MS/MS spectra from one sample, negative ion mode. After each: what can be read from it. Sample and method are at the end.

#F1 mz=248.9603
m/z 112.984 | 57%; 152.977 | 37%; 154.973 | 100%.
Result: Likely inorganic or metal-containing ion. Observed at 11.5 min. CE 21.5.

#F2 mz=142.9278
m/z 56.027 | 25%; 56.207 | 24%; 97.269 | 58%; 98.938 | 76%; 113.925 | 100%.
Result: Likely inorganic or metal-containing ion. This scan alone may not settle the call. Observed at 11.5 min. CE 21.5.

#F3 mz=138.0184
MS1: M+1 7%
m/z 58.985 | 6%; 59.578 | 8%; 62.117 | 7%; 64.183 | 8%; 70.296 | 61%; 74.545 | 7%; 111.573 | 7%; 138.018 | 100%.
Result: Likely inorganic or metal-containing ion. This scan alone may not settle the call. Observed at 11.5 min. CE 21.5.

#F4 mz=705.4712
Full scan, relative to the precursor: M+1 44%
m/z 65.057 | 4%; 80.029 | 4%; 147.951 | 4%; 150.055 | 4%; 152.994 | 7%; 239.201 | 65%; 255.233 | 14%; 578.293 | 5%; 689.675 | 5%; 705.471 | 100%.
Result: Best ion formula, uncertain: C37H70O10P-. Observed at 11.6 min. CE 21.5.
Fragment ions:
  239.201 C15H27O2-
  255.233 C16H31O2-
  705.471 C37H70O10P- precursor

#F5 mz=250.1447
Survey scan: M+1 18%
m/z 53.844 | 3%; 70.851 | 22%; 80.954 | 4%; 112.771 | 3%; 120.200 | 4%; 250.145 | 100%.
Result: Likely inorganic or metal-containing ion. This scan alone may not settle the call. Observed at 11.6 min. CE 21.5.

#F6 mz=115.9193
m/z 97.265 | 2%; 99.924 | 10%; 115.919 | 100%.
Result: Likely inorganic or metal-containing ion. This scan alone may not settle the call. Observed at 11.7 min. CE 21.5.

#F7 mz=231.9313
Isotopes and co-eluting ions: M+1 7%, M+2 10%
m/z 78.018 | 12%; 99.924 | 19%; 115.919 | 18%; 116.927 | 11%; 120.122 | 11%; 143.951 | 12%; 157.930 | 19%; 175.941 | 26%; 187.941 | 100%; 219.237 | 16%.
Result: Likely inorganic or metal-containing ion. Observed at 11.7 min. CE 21.5.

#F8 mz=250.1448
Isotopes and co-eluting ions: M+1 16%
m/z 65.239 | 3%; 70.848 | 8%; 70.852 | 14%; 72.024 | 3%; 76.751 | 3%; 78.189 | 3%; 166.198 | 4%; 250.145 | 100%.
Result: Likely inorganic or metal-containing ion. This scan alone may not settle the call. Observed at 11.8 min. CE 21.5.

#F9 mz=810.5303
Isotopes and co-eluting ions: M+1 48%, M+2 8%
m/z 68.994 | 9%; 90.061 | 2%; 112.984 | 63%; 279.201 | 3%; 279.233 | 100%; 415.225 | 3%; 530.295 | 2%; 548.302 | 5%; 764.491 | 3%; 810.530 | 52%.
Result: Probably PS 38:4, C44H78NO10P, as [M-H]-. Observed at 11.8 min. CE 21.5.
Fragment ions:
  279.233 C18H31O2-
  810.530 C44H77NO10P- precursor

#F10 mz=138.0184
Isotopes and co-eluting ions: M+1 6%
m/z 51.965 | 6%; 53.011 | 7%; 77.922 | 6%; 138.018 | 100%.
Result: Likely inorganic or metal-containing ion. This scan alone may not settle the call. Observed at 11.8 min. CE 21.5.

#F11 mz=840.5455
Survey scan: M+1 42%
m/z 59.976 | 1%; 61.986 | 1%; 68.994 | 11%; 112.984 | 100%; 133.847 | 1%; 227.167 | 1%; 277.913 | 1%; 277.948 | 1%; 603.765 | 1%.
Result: Best ion formula, uncertain: C43H79NNaO13-. This ion alone may not settle the call. Observed at 11.8 min. CE 21.5.

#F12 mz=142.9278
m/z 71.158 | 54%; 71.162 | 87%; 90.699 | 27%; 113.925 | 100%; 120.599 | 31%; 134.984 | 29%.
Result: Likely inorganic or metal-containing ion. This scan alone may not settle the call. Observed at 11.8 min. CE 21.5.

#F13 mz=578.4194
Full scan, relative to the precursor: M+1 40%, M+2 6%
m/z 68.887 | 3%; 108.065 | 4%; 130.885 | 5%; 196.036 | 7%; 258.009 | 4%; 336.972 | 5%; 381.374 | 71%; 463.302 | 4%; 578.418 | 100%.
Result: Probably LPE 25:0, C30H62NO7P, as [M-H]-. Observed at 11.8 min. CE 21.5.
Fragment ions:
  381.374 C25H49O2-
  578.418 C30H61NO7P- precursor

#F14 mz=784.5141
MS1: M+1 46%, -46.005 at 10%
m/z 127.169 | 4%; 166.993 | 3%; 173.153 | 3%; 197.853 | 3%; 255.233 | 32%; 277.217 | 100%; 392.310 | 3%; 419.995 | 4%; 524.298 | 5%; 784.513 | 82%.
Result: Best ion formula, uncertain: C42H75NO10P-. Class: Glycerophospholipids. Observed at 11.9 min. CE 21.5.
Fragment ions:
  255.233 C16H31O2-
  277.217 C18H29O2-
  524.298 C24H47NO9P-
  784.513 C42H75NO10P- precursor

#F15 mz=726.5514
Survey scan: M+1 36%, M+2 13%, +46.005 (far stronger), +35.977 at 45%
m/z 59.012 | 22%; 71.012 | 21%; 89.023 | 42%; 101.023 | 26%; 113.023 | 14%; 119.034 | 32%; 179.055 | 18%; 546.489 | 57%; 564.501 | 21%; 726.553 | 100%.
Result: Best ion formula, uncertain: C41H76NO9-. Observed at 11.9 min. CE 21.5.

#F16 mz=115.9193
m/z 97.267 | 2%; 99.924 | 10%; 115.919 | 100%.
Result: Likely inorganic or metal-containing ion. This scan alone may not settle the call. Observed at 11.9 min. CE 21.5.

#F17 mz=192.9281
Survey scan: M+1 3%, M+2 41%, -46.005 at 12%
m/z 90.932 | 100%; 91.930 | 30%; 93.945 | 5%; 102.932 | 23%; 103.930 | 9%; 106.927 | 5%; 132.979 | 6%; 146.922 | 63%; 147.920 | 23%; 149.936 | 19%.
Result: Likely inorganic or metal-containing ion. Observed at 11.9 min. CE 21.5.

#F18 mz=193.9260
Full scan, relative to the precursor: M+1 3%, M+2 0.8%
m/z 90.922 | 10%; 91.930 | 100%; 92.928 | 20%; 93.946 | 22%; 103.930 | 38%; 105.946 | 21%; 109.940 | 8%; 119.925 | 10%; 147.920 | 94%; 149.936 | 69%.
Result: Likely inorganic or metal-containing ion. Observed at 11.9 min. CE 21.5.

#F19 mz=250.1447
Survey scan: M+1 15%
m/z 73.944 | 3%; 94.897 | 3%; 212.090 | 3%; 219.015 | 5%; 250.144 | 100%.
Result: Likely inorganic or metal-containing ion. This scan alone may not settle the call. Observed at 11.9 min. CE 21.5.

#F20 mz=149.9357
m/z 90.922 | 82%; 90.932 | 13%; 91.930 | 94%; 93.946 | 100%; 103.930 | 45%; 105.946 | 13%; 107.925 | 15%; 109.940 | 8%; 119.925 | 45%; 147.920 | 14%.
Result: Likely inorganic or metal-containing ion. Observed at 12.0 min. CE 21.5.

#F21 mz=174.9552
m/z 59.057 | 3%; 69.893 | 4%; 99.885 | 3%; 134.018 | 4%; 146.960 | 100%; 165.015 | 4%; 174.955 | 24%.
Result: Likely inorganic or metal-containing ion. Observed at 12.0 min. CE 21.5.

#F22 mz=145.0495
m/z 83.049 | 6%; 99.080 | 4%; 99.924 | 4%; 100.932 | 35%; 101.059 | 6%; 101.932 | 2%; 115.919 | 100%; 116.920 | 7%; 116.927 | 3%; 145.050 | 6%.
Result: Likely inorganic or metal-containing ion. The spectrum may be mixed. Observed at 12.0 min. CE 21.5.

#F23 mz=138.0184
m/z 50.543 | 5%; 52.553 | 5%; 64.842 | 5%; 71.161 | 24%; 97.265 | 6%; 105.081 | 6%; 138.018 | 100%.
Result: Likely inorganic or metal-containing ion. This scan alone may not settle the call. Observed at 12.0 min. CE 21.5.

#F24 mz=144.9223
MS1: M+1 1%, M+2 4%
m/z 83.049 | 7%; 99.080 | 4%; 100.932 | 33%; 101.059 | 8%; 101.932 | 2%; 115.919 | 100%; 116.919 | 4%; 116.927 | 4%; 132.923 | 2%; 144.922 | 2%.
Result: Likely inorganic or metal-containing ion. Observed at 12.0 min. CE 21.5.

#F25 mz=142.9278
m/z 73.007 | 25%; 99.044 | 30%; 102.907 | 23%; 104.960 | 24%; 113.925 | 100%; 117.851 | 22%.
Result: Likely inorganic or metal-containing ion. Observed at 12.0 min. CE 21.5.

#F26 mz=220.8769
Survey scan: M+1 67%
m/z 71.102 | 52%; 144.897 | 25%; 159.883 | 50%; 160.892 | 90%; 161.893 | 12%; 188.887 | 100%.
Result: Likely inorganic or metal-containing ion. Observed at 12.0 min. CE 21.5.

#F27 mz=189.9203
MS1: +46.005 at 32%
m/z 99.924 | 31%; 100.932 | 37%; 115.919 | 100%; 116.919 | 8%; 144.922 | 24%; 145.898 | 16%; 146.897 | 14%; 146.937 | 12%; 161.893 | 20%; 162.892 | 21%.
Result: Likely inorganic or metal-containing ion. Observed at 12.0 min. CE 21.5.

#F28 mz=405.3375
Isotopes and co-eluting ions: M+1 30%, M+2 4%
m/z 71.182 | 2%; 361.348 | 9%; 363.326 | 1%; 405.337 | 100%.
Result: C26H45O3-; most likely C26H46O3 as [M-H]-. No structure assigned. Observed at 12.1 min. CE 21.5.
Fragment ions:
  361.348 C25H45O- (CO2 lost)
  363.326 C24H43O2- (C2H2O lost)
  405.337 C26H45O3- precursor
Chance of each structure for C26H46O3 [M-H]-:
  CCCCCCCCCCCCCCCCCCCCCc1cc(O)cc(=O)o1 (in silico) 14%
  something else 86%

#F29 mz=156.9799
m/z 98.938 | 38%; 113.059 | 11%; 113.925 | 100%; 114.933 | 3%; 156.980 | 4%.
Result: Likely inorganic or metal-containing ion. Observed at 12.2 min. CE 21.5.

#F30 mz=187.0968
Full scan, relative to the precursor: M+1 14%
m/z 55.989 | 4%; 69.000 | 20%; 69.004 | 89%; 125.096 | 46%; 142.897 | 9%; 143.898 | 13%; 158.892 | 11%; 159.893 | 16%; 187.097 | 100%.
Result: Likely inorganic or metal-containing ion. This scan alone may not settle the call. Observed at 12.2 min. CE 21.5.

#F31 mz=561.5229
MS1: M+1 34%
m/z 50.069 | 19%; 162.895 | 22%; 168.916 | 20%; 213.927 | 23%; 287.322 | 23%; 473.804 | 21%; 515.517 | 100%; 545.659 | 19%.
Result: Likely inorganic or metal-containing ion. Observed at 12.2 min. CE 21.5.

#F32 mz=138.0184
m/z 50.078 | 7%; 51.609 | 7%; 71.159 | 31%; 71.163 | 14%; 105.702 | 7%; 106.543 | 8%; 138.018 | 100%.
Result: Likely inorganic or metal-containing ion. This scan alone may not settle the call. Observed at 12.2 min. CE 21.5.

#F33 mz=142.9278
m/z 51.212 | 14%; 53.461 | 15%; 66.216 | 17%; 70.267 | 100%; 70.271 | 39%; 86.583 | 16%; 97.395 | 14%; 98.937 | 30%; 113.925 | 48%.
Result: Likely inorganic or metal-containing ion. This scan alone may not settle the call. Observed at 12.2 min. CE 21.5.

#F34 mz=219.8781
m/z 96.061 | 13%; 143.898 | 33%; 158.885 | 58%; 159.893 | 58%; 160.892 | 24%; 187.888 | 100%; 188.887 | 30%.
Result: Likely inorganic or metal-containing ion. Observed at 12.2 min. CE 21.5.

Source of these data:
Species: Solanum lycopersicum
MS platform: Thermo Q Exactive Plus Orbitrap
Preparation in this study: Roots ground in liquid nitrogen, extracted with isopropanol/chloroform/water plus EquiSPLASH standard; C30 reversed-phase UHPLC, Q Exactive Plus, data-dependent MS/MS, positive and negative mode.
Treatment: hypoxia (48 h waterlogging)
Extract: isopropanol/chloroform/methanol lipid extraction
Strain: Moneymaker
Method: C30 reversed phase, negative mode
Material: roots
Dataset: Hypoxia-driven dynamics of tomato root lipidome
